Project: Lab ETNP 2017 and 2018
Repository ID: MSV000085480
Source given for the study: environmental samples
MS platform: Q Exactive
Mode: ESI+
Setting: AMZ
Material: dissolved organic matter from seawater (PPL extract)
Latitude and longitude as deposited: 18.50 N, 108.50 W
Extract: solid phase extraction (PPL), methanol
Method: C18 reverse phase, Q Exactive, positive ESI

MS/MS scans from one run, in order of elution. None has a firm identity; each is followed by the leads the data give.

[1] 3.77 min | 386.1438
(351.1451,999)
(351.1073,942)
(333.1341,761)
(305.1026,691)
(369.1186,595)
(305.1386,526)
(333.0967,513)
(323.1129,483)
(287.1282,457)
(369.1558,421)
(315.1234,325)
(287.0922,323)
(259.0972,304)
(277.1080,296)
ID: C17H24NO9+; most likely C17H20O9 as [M+NH4]+. No structure assigned. Estimated probability 0.94.
Peak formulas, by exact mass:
- 259.0972 C15H15O4+
- 277.1080 C15H17O5+
- 287.0922 C16H15O5+ loss of CH9NO4
- 305.1026 C16H17O6+ loss of CH7NO3
- 323.1129 C16H19O7+ loss of CH5NO2
- 333.0967 C17H17O7+ loss of 2 H2O + NH3
- 351.1073 C17H19O8+ loss of H2O + NH3
- 369.1186 C17H21O9+ loss of NH3

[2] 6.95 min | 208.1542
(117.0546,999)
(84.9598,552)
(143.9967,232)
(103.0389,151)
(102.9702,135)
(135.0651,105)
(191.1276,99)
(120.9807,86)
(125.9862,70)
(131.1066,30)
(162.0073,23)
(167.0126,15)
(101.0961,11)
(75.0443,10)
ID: C9H22NO4+; most likely C9H18O4 as [M+NH4]+. No structure assigned. Much of the strong signal is not assigned to this ion.

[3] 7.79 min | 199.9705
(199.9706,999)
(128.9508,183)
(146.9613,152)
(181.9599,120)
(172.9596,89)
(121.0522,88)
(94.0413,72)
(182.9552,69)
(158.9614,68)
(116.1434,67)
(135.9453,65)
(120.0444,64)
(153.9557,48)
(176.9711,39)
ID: Reads as iron adduct ion (FeC5H8N2OS+). Estimated probability 0.95.

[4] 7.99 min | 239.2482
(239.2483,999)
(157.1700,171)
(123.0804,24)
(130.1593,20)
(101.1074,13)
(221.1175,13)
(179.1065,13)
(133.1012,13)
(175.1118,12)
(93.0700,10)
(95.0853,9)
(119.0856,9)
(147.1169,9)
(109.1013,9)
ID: Best ion formula, uncertain: C15H31N2+. The call may need more than this one scan. Estimated probability 0.76.
Chance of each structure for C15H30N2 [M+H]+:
- CCCCN(C=NC1CCCCC1)CCCC (in silico) 0.13
- something else 0.87
Peak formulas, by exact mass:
- 93.0700 C7H9+
- 95.0853 C7H11+
- 101.1074 C5H13N2+
- 109.1013 C8H13+
- 119.0856 C9H11+
- 130.1593 C8H20N+
- 157.1700 C9H21N2+ loss of C6H10
- 239.2483 C15H31N2+ precursor

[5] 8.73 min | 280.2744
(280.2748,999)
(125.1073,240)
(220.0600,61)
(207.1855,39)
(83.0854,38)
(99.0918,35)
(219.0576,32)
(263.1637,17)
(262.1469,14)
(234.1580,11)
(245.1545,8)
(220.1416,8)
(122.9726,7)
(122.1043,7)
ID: Fragments with one fitting formula: 125.1073 C7H13N2+, 99.0918 C5H11N2+, 83.0854 C6H11+. Candidate ion formulas, none certain: C17H34N3+ 0.20. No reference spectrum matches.

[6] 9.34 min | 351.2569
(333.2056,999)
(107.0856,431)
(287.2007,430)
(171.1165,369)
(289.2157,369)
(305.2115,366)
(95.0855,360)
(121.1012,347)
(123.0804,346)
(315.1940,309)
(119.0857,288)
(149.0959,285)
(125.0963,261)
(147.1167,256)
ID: Best ion formula, uncertain: C17H36NO6+. The selected precursor is its M+1 isotope peak. Estimated probability 0.62.

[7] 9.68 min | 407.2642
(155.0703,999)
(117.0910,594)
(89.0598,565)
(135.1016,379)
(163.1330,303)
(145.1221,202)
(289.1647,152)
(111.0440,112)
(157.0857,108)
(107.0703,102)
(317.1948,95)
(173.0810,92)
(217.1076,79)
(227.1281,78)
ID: Tentatively CCCCOCCOCCOC(=O)CCCCC(=O)OCCOCCOCC or a related isomer (C20H38O8, [M+H]+). Estimated probability 0.52.
Chance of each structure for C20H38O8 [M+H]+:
- CCCCOCCOCCOC(=O)CCCCC(=O)OCCOCCOCC 0.37
- something else 0.63
Peak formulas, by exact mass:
- 89.0598 C4H9O2+
- 107.0703 C4H11O3+
- 111.0440 C6H7O2+
- 117.0910 C6H13O2+
- 135.1016 C6H15O3+
- 145.1221 C8H17O2+
- 155.0703 C8H11O3+
- 157.0857 C8H13O3+
- 163.1330 C8H19O3+
- 173.0810 C8H13O4+
- 217.1076 C10H17O5+
- 289.1647 C14H25O6+
- 317.1948 C16H29O6+ loss of C4H10O2

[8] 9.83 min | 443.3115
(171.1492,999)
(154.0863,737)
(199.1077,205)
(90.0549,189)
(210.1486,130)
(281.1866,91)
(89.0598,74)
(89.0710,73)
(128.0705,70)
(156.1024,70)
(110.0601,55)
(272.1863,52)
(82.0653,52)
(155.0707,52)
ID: Best ion formula, uncertain: C23H43N2O6+. Estimated probability 0.74.
Peak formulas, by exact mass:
- 82.0653 C5H8N+
- 89.0710 C3H9N2O+
- 90.0549 C3H8NO2+
- 110.0601 C6H8NO+
- 128.0705 C6H10NO2+
- 154.0863 C8H12NO2+
- 155.0707 C8H11O3+
- 156.1024 C8H14NO2+
- 171.1492 C9H19N2O+
- 199.1077 C9H15N2O3+
- 210.1486 C12H20NO2+
- 272.1863 C14H26NO4+
- 281.1866 C15H25N2O3+

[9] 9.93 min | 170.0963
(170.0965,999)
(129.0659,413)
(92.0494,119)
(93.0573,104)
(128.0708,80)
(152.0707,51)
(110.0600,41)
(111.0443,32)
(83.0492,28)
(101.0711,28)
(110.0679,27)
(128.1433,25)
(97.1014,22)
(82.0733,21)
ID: Best ion formula, uncertain: C12H12N+.

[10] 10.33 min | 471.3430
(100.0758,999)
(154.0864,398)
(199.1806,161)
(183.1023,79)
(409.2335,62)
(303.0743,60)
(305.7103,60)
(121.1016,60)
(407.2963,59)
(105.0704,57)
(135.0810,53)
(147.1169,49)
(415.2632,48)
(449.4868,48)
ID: Candidate ion formulas, none certain: C25H47N2O6+ 0.69. If C25H47N2O6+: main product ions: 199.1806 C11H23N2O+, 183.1023 C10H15O3+, 154.0864 C8H12NO2+, 147.1169 C11H15+, 135.0810 C9H11O+, 121.1016 C9H13+, 105.0704 C8H9+, 100.0758 C5H10NO+. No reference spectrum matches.

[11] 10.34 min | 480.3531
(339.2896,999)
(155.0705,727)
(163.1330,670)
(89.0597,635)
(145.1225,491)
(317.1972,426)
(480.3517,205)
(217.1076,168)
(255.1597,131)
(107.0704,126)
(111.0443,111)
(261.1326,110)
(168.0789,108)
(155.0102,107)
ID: Best ion formula, uncertain: C24H50NO8+. Estimated probability 0.51.
Peak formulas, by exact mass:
- 89.0597 C4H9O2+
- 107.0704 C4H11O3+
- 111.0443 C6H7O2+
- 145.1225 C8H17O2+
- 155.0705 C8H11O3+
- 163.1330 C8H19O3+
- 168.0789 C9H12O3+•
- 217.1076 C10H17O5+
- 255.1597 C14H23O4+
- 261.1326 C12H21O6+
- 339.2896 C21H39O3+
- 480.3517 C24H50NO8+ precursor

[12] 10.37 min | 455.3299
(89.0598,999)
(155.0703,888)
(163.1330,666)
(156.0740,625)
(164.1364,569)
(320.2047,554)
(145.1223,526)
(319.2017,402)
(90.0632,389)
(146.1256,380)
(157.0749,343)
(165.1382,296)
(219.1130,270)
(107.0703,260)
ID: Fragments with one fitting formula: 165.1382 C10H17N2+, 163.1330 C8H19O3+, 155.0703 C8H11O3+, 145.1223 C8H17O2+, 107.0703 C4H11O3+, 89.0598 C4H9O2+. Often a marker: 89.0598 (polyethylene glycol unit); isomers are possible. No formula scored well. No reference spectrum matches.

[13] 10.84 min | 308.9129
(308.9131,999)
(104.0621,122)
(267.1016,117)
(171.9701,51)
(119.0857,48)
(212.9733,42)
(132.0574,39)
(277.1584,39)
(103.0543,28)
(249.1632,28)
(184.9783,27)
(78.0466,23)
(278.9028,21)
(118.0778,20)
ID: Losses from the precursor: CH2O to 278.9028. Fragments with one fitting formula: 103.0543 C8H7+. No formula scored well. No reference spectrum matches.

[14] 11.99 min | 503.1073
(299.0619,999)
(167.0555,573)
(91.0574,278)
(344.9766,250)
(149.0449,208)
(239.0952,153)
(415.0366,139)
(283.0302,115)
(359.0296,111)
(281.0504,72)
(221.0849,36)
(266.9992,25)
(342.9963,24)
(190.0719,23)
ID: Likely siloxane background ion. Estimated probability 0.95.
